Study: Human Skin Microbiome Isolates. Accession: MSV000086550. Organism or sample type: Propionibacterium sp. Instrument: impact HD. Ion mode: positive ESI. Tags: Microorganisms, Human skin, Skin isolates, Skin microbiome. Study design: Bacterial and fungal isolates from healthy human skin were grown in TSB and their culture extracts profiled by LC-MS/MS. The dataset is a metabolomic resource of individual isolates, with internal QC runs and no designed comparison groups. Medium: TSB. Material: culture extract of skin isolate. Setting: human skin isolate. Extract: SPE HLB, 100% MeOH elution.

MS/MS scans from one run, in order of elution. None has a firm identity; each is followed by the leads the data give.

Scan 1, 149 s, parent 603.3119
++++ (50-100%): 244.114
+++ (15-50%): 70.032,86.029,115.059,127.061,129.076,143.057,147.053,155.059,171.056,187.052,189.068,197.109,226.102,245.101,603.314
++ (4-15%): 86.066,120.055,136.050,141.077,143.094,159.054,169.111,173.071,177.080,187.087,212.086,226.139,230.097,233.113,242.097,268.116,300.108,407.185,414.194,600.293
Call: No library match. Formula: undetermined. Low-mass fragments fit 141.077 C5H9N4O+.

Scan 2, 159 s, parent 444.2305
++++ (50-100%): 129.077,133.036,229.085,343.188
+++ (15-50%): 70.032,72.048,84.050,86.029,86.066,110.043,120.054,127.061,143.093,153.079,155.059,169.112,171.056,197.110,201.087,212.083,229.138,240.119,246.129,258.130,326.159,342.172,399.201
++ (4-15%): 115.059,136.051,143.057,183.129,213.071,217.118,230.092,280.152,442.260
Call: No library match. Formula: undetermined. Low-mass fragments fit 143.093 C5H11N4O+.

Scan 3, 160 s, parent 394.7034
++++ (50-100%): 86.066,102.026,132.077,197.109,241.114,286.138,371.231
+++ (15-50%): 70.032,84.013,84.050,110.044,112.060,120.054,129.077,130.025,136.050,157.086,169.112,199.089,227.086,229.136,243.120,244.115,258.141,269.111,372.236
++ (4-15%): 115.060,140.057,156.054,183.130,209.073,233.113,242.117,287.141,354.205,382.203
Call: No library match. Formula: undetermined. Low-mass fragments fit 157.086 C8H13O3+, 136.050 C6H6N3O+.

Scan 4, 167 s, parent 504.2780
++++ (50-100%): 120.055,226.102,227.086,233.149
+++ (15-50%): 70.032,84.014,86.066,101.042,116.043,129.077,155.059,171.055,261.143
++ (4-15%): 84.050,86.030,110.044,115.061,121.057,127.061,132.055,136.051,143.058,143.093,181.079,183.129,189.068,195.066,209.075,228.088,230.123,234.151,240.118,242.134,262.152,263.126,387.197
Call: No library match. Formula: undetermined. Low-mass fragments fit 143.093 C5H11N4O+.

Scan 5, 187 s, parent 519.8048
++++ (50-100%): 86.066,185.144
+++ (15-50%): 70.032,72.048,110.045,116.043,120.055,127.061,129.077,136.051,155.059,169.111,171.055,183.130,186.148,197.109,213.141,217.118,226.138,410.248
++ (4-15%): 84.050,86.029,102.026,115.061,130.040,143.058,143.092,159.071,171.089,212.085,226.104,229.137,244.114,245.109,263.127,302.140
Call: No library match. Formula: undetermined. Low-mass fragments fit 143.092 C5H11N4O+, 130.040 C7H4N3+.

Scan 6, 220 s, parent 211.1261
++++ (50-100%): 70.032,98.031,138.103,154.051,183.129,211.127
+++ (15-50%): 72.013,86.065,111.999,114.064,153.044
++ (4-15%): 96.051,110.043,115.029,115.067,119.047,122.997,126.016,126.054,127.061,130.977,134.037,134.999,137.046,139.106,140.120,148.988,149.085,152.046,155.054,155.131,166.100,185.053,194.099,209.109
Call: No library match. Formula: undetermined.

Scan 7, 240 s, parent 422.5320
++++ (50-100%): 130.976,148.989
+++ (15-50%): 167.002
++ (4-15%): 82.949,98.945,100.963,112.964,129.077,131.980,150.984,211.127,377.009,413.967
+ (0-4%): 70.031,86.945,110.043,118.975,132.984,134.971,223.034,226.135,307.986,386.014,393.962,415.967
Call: Likely inorganic or metal-containing ion. Confidence 0.80.

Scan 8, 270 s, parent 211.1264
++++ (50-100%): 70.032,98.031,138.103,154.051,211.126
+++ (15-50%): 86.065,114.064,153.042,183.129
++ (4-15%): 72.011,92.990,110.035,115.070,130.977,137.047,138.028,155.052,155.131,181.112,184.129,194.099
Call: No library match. Formula: undetermined.

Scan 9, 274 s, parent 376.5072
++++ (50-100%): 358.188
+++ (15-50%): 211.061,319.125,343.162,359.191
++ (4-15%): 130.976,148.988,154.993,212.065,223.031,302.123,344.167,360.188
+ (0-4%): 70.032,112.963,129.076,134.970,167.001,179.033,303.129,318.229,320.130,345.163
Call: Likely inorganic or metal-containing ion. This scan alone may not settle the call. Confidence 0.78.

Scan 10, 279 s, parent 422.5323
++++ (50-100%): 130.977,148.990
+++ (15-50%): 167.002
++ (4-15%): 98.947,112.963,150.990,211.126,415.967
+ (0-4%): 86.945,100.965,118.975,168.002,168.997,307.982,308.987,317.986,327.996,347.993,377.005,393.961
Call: Likely inorganic or metal-containing ion. Confidence 0.80.

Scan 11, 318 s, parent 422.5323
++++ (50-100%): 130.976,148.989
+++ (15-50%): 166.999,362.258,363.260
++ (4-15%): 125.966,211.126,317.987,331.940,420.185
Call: Likely inorganic or metal-containing ion. This scan alone may not settle the call. Confidence 0.78.

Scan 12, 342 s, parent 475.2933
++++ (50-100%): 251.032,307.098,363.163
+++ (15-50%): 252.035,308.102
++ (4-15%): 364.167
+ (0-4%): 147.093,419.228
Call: Tentative composition C26H35N8O+. Another ion of the same compound would help confirm this. Much of the strong signal is not assigned to this ion.

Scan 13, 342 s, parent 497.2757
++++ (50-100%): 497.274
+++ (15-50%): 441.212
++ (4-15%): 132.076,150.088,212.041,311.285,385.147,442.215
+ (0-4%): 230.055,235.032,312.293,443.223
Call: Tentative composition C26H34N8NaO+. This scan alone may not settle the call. Confidence 0.78.
Peak formulas, by exact mass: 150.088 C7H13NNaO+; 212.041 C7H5N6NaO+•; 441.212 C22H26N8NaO+ loss of C4H8; 497.274 C26H34N8NaO+ precursor

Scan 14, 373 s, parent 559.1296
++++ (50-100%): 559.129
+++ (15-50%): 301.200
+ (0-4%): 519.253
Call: Tentative composition C26H25ClN6NaO3S+. This scan alone may not settle the call.

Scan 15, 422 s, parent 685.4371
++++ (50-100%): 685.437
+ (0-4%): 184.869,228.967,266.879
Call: Composition C42H63NaO4P+; not identified further. Another ion of the same compound would help confirm this.

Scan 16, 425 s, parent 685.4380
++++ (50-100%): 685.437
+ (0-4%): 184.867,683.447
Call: Composition C42H63NaO4P+; not identified further. Another ion of the same compound would help confirm this.
